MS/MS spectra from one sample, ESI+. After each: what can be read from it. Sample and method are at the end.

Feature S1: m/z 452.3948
S [33-100%]:
133.0860 / 89.0603
M [8-33%]:
436.3708 / 435.3681 [C24H51O6+] / 383.2237 / 365.2135 / 239.1488 [C10H23O6+] / 177.1120 / 149.0233 / 85.1018 [C6H13+]
W [0-8%]:
413.2663 / 384.2321 / 370.2092 / 366.2232 / 363.2043 / 285.2830 / 240.1562 / 151.0983 / 107.0719 / 97.1026 / 90.0641 / 85.0773 / 83.0868
Interpretation: Tentatively CCCCCCCCCCCCCCOCCOCCOCCOCCOCCO or a related isomer (C24H50O6, [M+NH4]+). Likely class: Organooxygen compounds. Estimated probability 0.55. Retention 5.8 min.
Candidates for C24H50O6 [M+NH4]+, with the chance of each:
- 55% CCCCCCCCCCCCCCOCCOCCOCCOCCOCCO
- 45% other

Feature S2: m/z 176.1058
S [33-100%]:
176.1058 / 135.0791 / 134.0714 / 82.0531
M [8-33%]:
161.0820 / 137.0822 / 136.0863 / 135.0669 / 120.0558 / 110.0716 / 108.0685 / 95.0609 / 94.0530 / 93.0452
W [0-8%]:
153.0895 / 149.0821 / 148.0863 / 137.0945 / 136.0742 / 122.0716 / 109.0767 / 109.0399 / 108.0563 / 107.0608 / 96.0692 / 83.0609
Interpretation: Low-mass fragments fit 135.0669 C6H7N4+, 134.0714 C7H8N3+, 122.0716 C6H8N3+, 120.0558 C6H6N3+, 110.0716 C5H8N3+. Retention 5.8 min.

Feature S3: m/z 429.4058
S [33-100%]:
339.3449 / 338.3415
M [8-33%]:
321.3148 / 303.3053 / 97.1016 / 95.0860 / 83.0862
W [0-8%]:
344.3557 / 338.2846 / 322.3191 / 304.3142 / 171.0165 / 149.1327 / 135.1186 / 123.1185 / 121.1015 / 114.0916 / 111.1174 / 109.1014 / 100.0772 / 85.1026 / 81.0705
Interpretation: Low-mass fragments fit 114.0916 C6H12NO+, 111.1174 C8H15+, 109.1014 C8H13+, 97.1016 C7H13+, 95.0860 C7H11+, 83.0862 C6H11+. Retention 5.9 min.

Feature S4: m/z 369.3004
S [33-100%]:
369.3000 [C22H41O4+ precursor] / 351.2893 [C22H39O3+] / 333.2785 [C22H37O2+] / 305.2836 [C21H37O+] / 285.0095 / 91.0579
M [8-33%]:
355.0699 / 352.2923 / 334.2824 / 306.2866 / 287.2732 [C21H35+] / 268.9783 / 161.1348 / 147.1187 / 137.1342 / 133.1029 / 123.1171 [C9H15+] / 121.1015 [C9H13+] / 119.0857 [C9H11+] / 111.1172 [C8H15+] / 109.1027 / 107.0859 [C8H11+] / 97.1027 / 95.0860 [C7H11+] / 86.0606 / 85.0765 / 83.0861 [C6H11+] / 81.0705 [C6H9+]
Interpretation: C22H41O4+; most likely C22H40O4 as [M+H]+. No structure assigned. Likely class: Fatty Acyls. Estimated probability 0.87. Retention 5.8 min.

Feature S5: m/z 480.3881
S [33-100%]:
239.1484 / 133.0860 / 89.0602
M [8-33%]:
436.3789 / 435.3668 / 177.1143 / 85.1025
W [0-8%]:
447.3519 / 441.3405 / 300.2764 / 240.1557 / 223.0657 / 195.1241 / 151.0983 / 149.0250 / 134.0903 / 133.1708 / 112.0877 / 111.1178 [C8H15+] / 107.0720 / 98.0726 / 97.1023 [C7H13+] / 97.0772 / 85.0771
Interpretation: C25H54NO7+; most likely C25H50O7 as [M+NH4]+. No structure assigned. This scan alone may not settle the call. Estimated probability 0.79. Retention 5.9 min.
Candidates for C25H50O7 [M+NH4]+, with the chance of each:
- 7% CCCCCCCCCCCCCCCOCCOCCOCCOCCOCC(=O)O
- 3% CCCCCCCCCCCCCCCOC(=O)COCCOCCOCCOCCO (in silico)
- 3% CCCCCCCCCCCCCOCCOCCOCCOCCOCCC(=O)OC
- 87% other

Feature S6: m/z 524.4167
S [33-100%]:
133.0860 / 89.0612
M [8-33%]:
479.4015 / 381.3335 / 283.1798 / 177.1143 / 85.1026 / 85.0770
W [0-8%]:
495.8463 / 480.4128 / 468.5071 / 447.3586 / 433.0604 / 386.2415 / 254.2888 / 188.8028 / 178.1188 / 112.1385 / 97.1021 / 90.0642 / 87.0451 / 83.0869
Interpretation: Low-mass fragments fit 97.1021 C7H13+, 85.0770 C4H9N2+. Retention 5.9 min.

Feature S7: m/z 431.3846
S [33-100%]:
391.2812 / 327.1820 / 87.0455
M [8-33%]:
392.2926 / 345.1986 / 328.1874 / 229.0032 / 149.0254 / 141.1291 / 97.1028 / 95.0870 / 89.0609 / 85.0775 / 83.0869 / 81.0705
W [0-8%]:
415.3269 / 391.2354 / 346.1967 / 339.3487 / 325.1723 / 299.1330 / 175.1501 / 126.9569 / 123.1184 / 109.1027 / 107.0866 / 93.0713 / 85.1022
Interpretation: Low-mass fragments fit 107.0866 C8H11+, 85.1022 C6H13+, 81.0705 C6H9+. Retention 5.8 min.

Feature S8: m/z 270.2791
S [33-100%]:
270.2790 [C17H36NO+ precursor]
M [8-33%]:
158.1539 [C9H20NO+]
W [0-8%]:
257.1933 / 253.1990 / 243.2137 / 230.1424 / 229.1611 / 229.1237 / 228.1512 / 201.1291 / 188.0948 / 187.1143 / 169.1032 / 159.1594 / 157.1028 / 148.0878 / 147.0820 / 123.1186 / 116.1087 / 109.1028 / 102.0918 [C5H12NO+] / 97.1023 / 95.0870 / 88.0770 / 81.0713
Interpretation: C17H36NO+; most likely C17H35NO as [M+H]+. No structure assigned. Estimated probability 0.88. Retention 5.8 min.
Candidates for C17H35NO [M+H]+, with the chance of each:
- 27% N-octylnonanamide, CCCCCCCCNC(=O)CCCCCCCC
- 4% 7-methyl-N-octyloctanamide, CCCCCCCCNC(=O)CCCCCC(C)C
- 69% other

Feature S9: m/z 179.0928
S [33-100%]:
137.0822 [C6H9N4+]
M [8-33%]:
179.0927 [C8H11N4O+ precursor] / 139.9877 / 139.0978 / 139.0614 [C5H7N4O+] / 138.1025 / 136.0869 [C7H10N3+] / 129.9790 / 116.9721 / 112.0872 [C5H10N3+] / 111.9686 / 110.0716 [C5H8N3+] / 97.0765 [C5H9N2+] / 95.0608 [C5H7N2+]
W [0-8%]:
162.1024 / 161.0821 [C8H9N4+] / 157.9738 / 139.9633 / 138.0859 / 138.0661 [C6H8N3O+] / 131.9742 / 122.0715 [C6H8N3+] / 120.0558 [C6H6N3+] / 113.9639 / 111.0919 [C6H11N2+] / 109.0764 / 98.0718 / 96.0561 [C4H6N3+]
Interpretation: C8H11N4O+; most likely C8H10N4O as [M+H]+. No structure assigned. Estimated probability 0.83. Retention 5.8 min.

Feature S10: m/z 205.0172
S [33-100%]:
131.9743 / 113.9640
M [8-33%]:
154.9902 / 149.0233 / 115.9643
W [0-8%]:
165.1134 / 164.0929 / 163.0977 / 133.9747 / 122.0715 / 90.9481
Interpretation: Reads as iron adduct ion (FeC7H9N4+). Estimated probability 0.77. Retention 5.7 min.

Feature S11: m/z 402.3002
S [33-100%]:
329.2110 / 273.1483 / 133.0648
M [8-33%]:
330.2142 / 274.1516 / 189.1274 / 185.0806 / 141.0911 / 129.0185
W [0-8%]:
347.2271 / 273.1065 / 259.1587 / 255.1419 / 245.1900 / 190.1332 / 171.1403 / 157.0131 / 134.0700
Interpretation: Formula candidates: C25H40NO3+ (54% of fragment height). Top candidate: [M+H]+ of C25H39NO3. Assuming C25H40NO3+: fragment formulas: 329.2110 C21H29O3+, 273.1483 C17H21O3+, 245.1900 C17H25O+, 189.1274 C13H17O+, 141.0911 C8H13O2+, 133.0648 C9H9O+. Retention 5.7 min.

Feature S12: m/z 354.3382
S [33-100%]:
310.3102 [C20H40NO+] / 308.8999 / 111.1171 [C8H15+] / 109.1028 / 97.1016 [C7H13+] / 95.0870 / 83.0861 [C6H11+] / 81.0705 [C6H9+]
M [8-33%]:
354.3390 [C22H44NO2+ precursor] / 338.3430 / 337.3161 / 331.3058 / 319.3016 [C22H39O+] / 309.9063 / 309.3194 / 301.2941 / 283.1802 / 155.1440 [C10H19O+] / 149.1345 / 137.1345 / 135.1186 / 125.1340 / 123.1170 [C9H15+] / 121.1019 [C9H13+] / 95.0174 / 89.0609 / 85.1026
W [0-8%]:
107.0869
Interpretation: Tentative composition C22H44NO2+. This scan alone may not settle the call. Estimated probability 0.78. Retention 5.7 min.

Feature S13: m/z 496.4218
S [33-100%]:
133.0860 / 89.0602
M [8-33%]:
479.3943 [C26H55O7+] / 283.1752 [C12H27O7+] / 177.1122 / 85.1018 [C6H13+]
W [0-8%]:
480.4073 / 285.2833 / 284.1829 / 239.1532 / 171.0163 / 134.0910 / 112.0872 / 97.1027 / 90.0646
Interpretation: C26H58NO7+; most likely C26H54O7 as [M+NH4]+. No structure assigned. This scan alone may not settle the call. Estimated probability 0.82. Retention 5.8 min.
Candidates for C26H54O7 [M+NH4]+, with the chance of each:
- 28% 3,6,9,12,15,18-Hexaoxadotriacontan-1-ol, CCCCCCCCCCCCCCOCCOCCOCCOCCOCCOCCO
- 5% CCCCCCCCCCCCC(C)OCCOCCOCCOCCOCCOCCO (in silico)
- 67% other

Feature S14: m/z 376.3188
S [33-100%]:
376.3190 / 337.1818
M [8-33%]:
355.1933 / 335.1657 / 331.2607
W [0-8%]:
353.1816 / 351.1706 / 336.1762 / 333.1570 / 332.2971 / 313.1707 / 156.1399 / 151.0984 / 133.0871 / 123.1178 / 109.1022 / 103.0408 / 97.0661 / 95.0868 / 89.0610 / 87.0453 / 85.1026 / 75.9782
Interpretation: The ion is C22H43NNaO2+. Another ion of the same compound would help confirm this. Retention 5.7 min.

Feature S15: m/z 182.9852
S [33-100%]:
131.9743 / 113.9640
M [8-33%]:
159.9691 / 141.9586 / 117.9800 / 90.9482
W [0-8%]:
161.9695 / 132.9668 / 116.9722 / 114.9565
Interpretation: Reads as inorganic or metal-containing ion. Estimated probability 0.80. Retention 5.9 min.

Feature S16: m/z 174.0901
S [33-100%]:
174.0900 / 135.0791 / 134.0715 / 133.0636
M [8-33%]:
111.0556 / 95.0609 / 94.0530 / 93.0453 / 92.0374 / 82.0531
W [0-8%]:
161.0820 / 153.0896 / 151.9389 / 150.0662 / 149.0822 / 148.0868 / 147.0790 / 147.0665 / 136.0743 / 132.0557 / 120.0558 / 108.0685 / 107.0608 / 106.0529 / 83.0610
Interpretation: Low-mass fragments fit 134.0715 C7H8N3+, 132.0557 C7H6N3+, 120.0558 C6H6N3+. Retention 5.8 min.

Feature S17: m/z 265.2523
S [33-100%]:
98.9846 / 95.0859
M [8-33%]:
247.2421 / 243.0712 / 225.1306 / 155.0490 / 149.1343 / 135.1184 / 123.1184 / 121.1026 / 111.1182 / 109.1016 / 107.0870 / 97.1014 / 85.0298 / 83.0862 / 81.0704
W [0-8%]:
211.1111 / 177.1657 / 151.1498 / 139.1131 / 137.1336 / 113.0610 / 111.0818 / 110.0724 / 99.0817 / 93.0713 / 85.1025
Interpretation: Losses from the precursor: H2O to 247.2421. Low-mass fragments fit 109.1016 C8H13+, 97.1014 C7H13+, 95.0859 C7H11+, 83.0862 C6H11+, 81.0704 C6H9+. Retention 5.7 min.

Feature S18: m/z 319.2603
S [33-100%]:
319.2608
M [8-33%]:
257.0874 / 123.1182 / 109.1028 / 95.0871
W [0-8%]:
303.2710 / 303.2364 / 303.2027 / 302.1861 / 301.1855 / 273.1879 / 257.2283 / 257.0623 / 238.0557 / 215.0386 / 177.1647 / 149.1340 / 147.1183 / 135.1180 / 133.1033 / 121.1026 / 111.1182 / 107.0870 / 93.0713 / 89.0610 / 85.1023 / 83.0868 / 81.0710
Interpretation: Tentative composition C19H36NaO2+. This scan alone may not settle the call. Retention 5.7 min.

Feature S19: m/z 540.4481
S [33-100%]:
133.0860 / 89.0602
M [8-33%]:
523.4214 [C28H59O8+] / 327.2007 / 177.1121 / 85.1018 [C6H13+]
W [0-8%]:
524.4345 / 285.2831 / 134.0911 / 117.0930 / 97.1026 / 90.0644 / 85.0774
Interpretation: Tentatively CCCCCCCCCCCCCCOCCOCCOCCOCCOCCOCCOCCO or a related isomer (C28H58O8, [M+NH4]+). Likely class: Organooxygen compounds. Estimated probability 0.52. Retention 5.8 min.
Candidates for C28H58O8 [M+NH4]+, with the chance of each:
- 52% CCCCCCCCCCCCCCOCCOCCOCCOCCOCCOCCOCCO
- 48% other

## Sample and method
Mass spectrometer: Q Exactive
Run type: blank
Study: MS Human Habitat Group 4
